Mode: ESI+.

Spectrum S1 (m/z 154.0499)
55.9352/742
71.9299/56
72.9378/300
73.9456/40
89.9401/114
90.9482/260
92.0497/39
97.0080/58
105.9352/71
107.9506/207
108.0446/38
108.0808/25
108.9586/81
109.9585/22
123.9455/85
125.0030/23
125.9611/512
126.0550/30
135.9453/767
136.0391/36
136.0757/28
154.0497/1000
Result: Best ion formula, uncertain: C7H8NO3+. Much of the strong signal is not assigned to this ion. It comes off at 2.8 min.

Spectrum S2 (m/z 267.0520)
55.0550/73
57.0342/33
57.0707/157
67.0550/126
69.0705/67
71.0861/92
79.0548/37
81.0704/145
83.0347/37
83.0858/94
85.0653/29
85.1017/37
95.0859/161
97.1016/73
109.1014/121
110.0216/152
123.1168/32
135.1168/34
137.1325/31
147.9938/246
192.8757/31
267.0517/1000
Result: Tentatively CON=C(C(=O)NCCO)c1csc(N)n1 (C8H12N4O3S, [M+Na]+). Another ion of the same compound would help confirm this. Estimated probability 0.51. It comes off at 2.8 min.
Assigned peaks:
  267.0517 C8H12N4NaO3S+ precursor
  147.9938 C4H3N3NaS+
  110.0216 C3H5NNaO2+
  85.0653 C5H9O+
  83.0858 C6H11+
  81.0704 C6H9+
  79.0548 C6H7+
  71.0861 C5H11+
  69.0705 C5H9+
  67.0550 C5H7+
  57.0707 C4H9+
  57.0342 C3H5O+
  55.0550 C4H7+

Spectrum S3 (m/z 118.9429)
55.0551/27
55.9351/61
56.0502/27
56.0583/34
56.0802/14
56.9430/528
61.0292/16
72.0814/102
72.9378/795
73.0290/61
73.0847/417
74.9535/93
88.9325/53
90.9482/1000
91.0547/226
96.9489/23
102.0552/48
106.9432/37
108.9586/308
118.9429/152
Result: Likely inorganic or metal-containing ion. Estimated probability 0.80. It comes off at 2.8 min.

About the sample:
Sample origin: Homo sapiens
Study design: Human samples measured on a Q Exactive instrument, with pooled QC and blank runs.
Method: Q Exactive
Study: data grenoble-08-06-2020-blabla
Keywords: chu
Repository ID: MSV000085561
